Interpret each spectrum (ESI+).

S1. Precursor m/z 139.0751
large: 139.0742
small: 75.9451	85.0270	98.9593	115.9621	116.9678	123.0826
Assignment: Best ion formula, uncertain: C8H11O2+. A better scan would help confirm this. Retention time: 791 s.

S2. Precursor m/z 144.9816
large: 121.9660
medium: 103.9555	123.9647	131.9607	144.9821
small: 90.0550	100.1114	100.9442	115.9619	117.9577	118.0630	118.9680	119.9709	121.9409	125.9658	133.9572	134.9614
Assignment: Likely inorganic or metal-containing ion. Estimated probability 0.80. Retention time: 799 s.

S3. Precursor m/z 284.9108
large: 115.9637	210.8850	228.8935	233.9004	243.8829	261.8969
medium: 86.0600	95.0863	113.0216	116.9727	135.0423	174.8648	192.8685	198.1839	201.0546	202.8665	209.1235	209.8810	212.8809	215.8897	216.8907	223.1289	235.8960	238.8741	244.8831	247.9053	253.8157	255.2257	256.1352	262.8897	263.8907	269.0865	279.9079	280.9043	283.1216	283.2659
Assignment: Likely inorganic or metal-containing ion. Estimated probability 0.65. Retention time: 799 s.

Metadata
Acquired on: maXis 4G
Run type: blank
Study: Nobel twin study blood plasma
